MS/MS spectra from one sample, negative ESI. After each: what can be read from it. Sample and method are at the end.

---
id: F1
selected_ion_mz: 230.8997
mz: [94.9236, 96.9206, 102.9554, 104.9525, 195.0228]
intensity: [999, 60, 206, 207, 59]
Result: Likely inorganic or metal-containing ion. Elutes at 0.9 min. Energy setting: 21.5.

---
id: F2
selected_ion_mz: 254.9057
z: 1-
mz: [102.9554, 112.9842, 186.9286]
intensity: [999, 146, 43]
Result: Likely inorganic or metal-containing ion. Elutes at 0.9 min. Energy setting: 21.5.

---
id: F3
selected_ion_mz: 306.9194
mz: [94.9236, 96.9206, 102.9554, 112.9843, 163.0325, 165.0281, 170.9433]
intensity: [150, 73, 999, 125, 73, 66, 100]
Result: Likely inorganic or metal-containing ion. Elutes at 0.9 min. Energy setting: 21.5.

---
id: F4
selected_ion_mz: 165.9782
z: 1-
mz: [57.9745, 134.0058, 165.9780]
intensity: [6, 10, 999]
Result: Likely inorganic or metal-containing ion. A better scan would help confirm this. Elutes at 1.0 min. Energy setting: 21.5.

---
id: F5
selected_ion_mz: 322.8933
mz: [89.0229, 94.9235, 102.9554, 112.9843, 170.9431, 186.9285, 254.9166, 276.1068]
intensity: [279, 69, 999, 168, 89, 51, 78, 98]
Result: Likely inorganic or metal-containing ion. Elutes at 1.0 min. Energy setting: 21.5.

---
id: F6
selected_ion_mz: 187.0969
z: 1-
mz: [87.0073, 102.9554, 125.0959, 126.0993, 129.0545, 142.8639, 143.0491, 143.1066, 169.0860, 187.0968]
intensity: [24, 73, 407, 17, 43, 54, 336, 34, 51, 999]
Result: Tentative composition C9H15O4-. A better scan would help confirm this. Elutes at 1.0 min. Energy setting: 21.5.

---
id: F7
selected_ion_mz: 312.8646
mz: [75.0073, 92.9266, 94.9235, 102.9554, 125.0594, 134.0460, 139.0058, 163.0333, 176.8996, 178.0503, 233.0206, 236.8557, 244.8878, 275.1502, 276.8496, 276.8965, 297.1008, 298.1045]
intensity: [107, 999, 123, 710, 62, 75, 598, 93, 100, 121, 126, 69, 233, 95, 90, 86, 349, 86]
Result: Likely inorganic or metal-containing ion. A better scan would help confirm this. The spectrum may be mixed. Elutes at 1.0 min. Energy setting: 21.5.

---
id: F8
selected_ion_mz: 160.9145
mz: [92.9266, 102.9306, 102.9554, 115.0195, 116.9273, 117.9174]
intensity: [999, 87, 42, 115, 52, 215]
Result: Likely inorganic or metal-containing ion. The spectrum may be mixed. Elutes at 0.9 min. Energy setting: 21.5.

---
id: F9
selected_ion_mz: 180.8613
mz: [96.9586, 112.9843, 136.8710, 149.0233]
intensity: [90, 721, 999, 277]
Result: Likely inorganic or metal-containing ion. The spectrum may be mixed. Elutes at 1.0 min. Energy setting: 21.5.

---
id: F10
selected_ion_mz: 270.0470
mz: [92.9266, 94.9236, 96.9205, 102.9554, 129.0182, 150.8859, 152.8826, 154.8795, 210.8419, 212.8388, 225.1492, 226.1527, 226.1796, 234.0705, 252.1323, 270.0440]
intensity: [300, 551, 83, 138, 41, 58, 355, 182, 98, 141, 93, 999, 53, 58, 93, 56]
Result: Likely inorganic or metal-containing ion. Elutes at 0.9 min. Energy setting: 21.5.

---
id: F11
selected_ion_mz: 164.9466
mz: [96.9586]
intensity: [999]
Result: Likely inorganic or metal-containing ion. Elutes at 1.0 min. Energy setting: 21.5.

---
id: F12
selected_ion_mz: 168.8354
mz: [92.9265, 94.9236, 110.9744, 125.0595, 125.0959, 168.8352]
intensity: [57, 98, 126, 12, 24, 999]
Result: Likely inorganic or metal-containing ion. Elutes at 0.9 min. Energy setting: 21.5.

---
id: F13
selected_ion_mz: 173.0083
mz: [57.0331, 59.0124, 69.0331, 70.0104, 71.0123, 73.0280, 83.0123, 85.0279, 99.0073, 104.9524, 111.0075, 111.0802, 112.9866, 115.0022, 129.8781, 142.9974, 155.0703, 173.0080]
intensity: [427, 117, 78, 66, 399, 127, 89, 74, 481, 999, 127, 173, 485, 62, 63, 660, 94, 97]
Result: Mass differences fit CH2O to 142.9974, C2H4O2 to 112.9866, C2H2O3 to 99.0073. The spectrum may be mixed. Elutes at 0.9 min. Energy setting: 21.5.

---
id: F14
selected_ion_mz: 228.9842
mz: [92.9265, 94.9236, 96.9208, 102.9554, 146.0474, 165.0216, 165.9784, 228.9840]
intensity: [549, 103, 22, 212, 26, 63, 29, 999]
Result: Likely inorganic or metal-containing ion. The spectrum may be mixed. Elutes at 0.9 min. Energy setting: 21.5.

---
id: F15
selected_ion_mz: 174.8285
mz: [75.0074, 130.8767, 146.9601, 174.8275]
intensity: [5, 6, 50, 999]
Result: Likely inorganic or metal-containing ion. Elutes at 1.0 min. Energy setting: 21.5.

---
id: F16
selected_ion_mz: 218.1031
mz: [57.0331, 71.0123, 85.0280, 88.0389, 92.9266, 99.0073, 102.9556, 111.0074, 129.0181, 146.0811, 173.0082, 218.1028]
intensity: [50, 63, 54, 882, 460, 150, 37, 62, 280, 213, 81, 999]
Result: Ion formula C9H16NO5-; adduct and structure open. Elutes at 0.9 min. Energy setting: 21.5.

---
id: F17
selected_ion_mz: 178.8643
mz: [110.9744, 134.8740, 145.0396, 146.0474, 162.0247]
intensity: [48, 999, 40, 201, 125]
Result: Mass differences fit CO2 to 134.8740. The spectrum may be mixed. Elutes at 1.0 min. Energy setting: 21.5.

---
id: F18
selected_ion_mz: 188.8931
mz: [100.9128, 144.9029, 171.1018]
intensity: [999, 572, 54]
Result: Likely inorganic or metal-containing ion. Elutes at 1.0 min. Energy setting: 21.5.

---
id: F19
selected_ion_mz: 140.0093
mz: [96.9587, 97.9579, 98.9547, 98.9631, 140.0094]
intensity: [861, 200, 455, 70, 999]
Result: Likely inorganic or metal-containing ion. Elutes at 0.9 min. Energy setting: 21.5.

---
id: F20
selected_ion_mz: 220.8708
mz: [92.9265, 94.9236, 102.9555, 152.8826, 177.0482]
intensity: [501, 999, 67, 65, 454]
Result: Likely inorganic or metal-containing ion. Elutes at 0.9 min. Energy setting: 21.5.

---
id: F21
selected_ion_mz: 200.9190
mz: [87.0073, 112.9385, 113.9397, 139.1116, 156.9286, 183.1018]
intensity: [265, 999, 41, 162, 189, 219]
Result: Likely inorganic or metal-containing ion. Elutes at 1.0 min. Energy setting: 21.5.

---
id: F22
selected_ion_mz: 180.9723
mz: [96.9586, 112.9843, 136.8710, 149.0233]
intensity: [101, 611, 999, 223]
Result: Likely inorganic or metal-containing ion. The spectrum may be mixed. Elutes at 1.0 min. Energy setting: 21.5.

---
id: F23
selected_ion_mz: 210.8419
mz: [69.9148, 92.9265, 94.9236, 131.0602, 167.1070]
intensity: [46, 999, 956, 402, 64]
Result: Likely inorganic or metal-containing ion. The spectrum may be mixed. Elutes at 0.9 min. Energy setting: 21.5.

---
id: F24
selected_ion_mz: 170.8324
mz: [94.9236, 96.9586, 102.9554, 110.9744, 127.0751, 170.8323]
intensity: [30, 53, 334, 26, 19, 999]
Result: Likely inorganic or metal-containing ion. The spectrum may be mixed. Elutes at 0.9 min. Energy setting: 21.5.

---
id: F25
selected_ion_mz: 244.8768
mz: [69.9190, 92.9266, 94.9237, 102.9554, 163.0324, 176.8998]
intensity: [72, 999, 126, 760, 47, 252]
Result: Likely inorganic or metal-containing ion. Elutes at 0.9 min. Energy setting: 21.5.

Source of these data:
Organism or sample type: Solanum lycopersicum
Mass spectrometer: Thermo Q Exactive Plus Orbitrap
Extract: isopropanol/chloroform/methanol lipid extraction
Treatment: control (no waterlogging)
Strain: Moneymaker
Material: roots
Method: C30 reversed phase, negative mode
This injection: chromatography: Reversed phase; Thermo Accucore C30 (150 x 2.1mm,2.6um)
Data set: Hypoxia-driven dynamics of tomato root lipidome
